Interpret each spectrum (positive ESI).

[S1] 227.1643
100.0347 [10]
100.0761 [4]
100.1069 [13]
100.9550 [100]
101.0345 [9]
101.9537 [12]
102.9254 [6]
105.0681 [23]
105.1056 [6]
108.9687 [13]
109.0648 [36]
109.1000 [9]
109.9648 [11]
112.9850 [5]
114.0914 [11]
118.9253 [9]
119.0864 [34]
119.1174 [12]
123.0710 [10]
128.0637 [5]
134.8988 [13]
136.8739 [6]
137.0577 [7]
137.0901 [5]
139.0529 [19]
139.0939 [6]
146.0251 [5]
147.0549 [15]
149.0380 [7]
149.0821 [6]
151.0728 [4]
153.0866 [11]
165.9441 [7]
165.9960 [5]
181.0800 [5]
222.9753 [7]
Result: Ion formula probably C13H23O3+. Some main peaks are unassigned, so the spectrum may be mixed. Retention 13 s.

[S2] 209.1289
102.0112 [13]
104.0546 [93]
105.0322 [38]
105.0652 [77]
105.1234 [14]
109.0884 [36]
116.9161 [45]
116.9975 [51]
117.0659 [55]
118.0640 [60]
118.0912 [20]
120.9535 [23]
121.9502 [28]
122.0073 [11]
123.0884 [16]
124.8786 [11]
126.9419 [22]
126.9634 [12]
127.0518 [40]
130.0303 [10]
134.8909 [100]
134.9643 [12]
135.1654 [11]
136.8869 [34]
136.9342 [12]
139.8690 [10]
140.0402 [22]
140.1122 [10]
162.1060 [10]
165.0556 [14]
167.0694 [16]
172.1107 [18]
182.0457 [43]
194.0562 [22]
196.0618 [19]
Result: Possibly a dimer of the ion at 105.0652. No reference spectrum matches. No formula scored well. Fragments with one fitting formula: 117.0659 C4H9N2O2+, 105.0652 C3H9N2O2+. Retention 14 s.

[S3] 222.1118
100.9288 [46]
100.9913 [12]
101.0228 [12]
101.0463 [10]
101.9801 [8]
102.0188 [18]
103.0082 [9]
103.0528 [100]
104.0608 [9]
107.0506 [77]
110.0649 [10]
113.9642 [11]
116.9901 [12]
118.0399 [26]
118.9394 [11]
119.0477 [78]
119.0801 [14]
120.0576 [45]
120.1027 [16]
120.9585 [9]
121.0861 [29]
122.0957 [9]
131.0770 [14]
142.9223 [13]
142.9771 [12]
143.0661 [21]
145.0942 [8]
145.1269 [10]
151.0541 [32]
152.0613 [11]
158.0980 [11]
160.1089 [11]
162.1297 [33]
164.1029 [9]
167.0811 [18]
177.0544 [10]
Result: Ion formula probably C12H16NO3+. Retention 28 s.

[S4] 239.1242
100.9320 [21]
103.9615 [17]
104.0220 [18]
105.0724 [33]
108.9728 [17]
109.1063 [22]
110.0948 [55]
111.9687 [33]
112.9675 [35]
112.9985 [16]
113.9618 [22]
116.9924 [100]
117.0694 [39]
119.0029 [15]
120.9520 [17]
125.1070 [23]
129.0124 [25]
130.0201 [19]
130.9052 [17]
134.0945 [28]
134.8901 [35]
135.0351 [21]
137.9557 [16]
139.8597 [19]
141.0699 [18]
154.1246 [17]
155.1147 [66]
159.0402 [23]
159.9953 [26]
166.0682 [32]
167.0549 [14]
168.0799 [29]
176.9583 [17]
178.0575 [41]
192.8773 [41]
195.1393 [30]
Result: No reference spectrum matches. No formula scored well. Retention 33 s.

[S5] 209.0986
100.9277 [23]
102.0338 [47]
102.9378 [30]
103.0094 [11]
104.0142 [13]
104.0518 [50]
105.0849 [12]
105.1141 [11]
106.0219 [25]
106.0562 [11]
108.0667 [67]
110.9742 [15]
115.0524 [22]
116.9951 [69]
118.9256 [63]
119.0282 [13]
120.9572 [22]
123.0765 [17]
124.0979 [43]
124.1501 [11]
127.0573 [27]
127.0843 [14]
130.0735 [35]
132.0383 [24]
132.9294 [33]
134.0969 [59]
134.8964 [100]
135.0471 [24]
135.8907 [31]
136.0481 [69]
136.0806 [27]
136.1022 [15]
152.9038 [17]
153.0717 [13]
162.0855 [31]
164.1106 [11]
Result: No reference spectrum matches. No formula scored well. Fragments with one fitting formula: 134.0969 C9H12N+. Retention 38 s.

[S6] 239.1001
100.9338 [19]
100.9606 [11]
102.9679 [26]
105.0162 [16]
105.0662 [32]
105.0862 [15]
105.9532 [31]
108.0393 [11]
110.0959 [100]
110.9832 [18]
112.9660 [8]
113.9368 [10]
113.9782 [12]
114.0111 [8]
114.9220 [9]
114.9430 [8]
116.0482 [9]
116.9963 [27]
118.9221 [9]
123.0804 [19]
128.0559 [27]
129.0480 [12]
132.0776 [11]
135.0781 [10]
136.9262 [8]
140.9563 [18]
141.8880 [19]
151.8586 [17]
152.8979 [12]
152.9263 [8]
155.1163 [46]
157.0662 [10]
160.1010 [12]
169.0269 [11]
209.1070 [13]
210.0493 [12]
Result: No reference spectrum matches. No formula scored well. Fragments with one fitting formula: 110.0959 C7H12N+, 105.0662 C3H9N2O2+. Retention 49 s.

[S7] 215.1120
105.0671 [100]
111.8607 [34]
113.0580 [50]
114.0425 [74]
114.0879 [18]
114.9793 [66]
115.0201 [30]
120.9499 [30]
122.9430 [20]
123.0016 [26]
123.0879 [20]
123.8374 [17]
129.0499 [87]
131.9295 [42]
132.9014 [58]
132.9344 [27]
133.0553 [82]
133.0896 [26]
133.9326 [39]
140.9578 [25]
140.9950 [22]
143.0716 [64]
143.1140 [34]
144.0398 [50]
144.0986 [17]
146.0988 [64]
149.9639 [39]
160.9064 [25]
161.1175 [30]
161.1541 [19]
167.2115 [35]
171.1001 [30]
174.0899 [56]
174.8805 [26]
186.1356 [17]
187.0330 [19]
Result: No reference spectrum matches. No formula scored well. Fragments with one fitting formula: 161.1175 C8H17O3+. Retention 54 s.

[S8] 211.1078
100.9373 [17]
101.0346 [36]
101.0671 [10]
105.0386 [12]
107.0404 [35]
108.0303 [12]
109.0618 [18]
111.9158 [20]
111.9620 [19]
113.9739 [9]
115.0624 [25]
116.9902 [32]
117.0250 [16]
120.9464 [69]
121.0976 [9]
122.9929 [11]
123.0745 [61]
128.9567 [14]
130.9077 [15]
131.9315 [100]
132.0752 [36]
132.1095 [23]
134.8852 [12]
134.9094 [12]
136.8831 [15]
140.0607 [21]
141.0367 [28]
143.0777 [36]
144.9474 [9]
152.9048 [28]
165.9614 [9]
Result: Ion formula probably C10H15N2O3+. Some main peaks are unassigned, so the spectrum may be mixed. Retention 59 s.

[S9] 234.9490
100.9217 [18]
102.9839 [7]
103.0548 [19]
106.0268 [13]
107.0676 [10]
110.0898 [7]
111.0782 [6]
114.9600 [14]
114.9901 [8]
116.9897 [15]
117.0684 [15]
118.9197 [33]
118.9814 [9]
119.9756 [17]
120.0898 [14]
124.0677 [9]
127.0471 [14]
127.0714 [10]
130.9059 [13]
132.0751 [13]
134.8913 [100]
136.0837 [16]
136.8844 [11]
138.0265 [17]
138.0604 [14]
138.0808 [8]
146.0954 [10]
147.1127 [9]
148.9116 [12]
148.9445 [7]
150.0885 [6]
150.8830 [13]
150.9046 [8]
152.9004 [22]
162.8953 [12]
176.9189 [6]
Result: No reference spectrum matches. No formula scored well. Retention 60 s.

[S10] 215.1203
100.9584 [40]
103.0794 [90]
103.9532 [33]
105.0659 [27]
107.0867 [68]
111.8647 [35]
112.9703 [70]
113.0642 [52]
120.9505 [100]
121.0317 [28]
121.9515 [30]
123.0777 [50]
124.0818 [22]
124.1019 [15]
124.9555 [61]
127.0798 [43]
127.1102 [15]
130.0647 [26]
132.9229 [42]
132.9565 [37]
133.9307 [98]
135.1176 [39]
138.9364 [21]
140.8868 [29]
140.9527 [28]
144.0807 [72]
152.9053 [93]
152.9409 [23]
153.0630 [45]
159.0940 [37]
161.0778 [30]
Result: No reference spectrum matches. No formula scored well. Fragments with one fitting formula: 135.1176 C10H15+. Retention 66 s.

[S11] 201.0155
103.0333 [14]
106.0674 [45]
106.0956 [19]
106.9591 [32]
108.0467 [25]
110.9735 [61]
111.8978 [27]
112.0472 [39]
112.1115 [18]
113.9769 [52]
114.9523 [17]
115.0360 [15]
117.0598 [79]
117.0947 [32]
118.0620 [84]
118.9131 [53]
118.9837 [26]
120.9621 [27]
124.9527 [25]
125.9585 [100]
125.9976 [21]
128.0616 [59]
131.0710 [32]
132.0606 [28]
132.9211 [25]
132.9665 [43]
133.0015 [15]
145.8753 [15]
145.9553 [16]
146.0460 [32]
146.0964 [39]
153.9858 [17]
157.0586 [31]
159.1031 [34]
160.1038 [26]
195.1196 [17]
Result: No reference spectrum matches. No formula scored well. Retention 78 s.

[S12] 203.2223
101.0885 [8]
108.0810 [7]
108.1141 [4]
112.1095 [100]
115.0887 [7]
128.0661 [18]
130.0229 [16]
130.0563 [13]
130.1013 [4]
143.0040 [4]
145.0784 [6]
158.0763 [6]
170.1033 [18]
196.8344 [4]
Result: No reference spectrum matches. No formula scored well. Retention 91 s.

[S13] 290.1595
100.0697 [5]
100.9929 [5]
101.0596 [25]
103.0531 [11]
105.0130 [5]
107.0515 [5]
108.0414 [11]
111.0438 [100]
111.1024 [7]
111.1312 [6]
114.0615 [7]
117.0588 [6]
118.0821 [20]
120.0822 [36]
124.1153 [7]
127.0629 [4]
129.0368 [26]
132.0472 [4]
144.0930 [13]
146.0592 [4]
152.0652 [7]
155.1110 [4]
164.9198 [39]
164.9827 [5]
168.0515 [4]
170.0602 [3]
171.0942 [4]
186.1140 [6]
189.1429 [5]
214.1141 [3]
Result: Ion formula probably C13H24NO6+. Confidence 0.83. Retention 111 s.
Fragment ions: 101.0596 C5H9O2+; 111.0438 C6H7O2+; 144.0930 C11H12+•

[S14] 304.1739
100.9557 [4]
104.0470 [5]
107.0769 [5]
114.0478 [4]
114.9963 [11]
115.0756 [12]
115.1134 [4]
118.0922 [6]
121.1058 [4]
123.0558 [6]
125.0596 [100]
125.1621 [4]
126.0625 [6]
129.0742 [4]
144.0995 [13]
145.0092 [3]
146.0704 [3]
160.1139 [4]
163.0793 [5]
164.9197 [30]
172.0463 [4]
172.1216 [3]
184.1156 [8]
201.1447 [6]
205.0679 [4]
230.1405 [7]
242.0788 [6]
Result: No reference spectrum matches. No formula scored well. Fragments with one fitting formula: 123.0558 C6H7N2O+, 115.0756 C6H11O2+. Retention 117 s.

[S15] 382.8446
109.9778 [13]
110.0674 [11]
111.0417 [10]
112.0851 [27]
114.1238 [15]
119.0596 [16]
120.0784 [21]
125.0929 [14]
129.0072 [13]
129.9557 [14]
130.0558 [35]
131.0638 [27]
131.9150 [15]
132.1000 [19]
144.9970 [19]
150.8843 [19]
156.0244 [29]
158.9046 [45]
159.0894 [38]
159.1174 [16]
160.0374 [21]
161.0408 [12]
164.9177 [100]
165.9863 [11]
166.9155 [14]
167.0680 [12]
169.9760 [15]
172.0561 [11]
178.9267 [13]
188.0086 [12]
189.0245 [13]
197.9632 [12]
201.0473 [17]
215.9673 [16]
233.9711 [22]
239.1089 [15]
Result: Ion formula probably C11H5BrKO4S2+. Some main peaks are unassigned, so the spectrum may be mixed. Retention 129 s.

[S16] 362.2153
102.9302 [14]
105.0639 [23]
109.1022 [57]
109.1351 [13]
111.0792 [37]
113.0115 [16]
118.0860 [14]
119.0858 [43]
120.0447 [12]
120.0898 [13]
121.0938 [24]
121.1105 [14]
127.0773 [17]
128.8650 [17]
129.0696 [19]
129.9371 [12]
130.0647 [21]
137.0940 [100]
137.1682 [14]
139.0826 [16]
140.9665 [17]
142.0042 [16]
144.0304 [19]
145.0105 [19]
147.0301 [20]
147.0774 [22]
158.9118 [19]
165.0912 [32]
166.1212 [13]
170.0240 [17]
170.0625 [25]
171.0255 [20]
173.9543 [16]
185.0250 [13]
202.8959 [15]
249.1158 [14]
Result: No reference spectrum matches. No formula scored well. Fragments with one fitting formula: 130.0647 C9H8N+, 129.0696 C10H9+, 119.0858 C9H11+, 118.0860 C5H12NO2+. Commonly read as 130.0647 (indole methylene), though other structures fit. Retention 132 s.

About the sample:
Listed for the study as a whole: rat, mouse
Instrument: 6530 QTOF/MS
Preparation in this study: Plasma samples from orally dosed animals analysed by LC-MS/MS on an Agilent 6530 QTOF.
Material: plasma
Title: sildenafil oral dosing in vivo data at rat, mouse
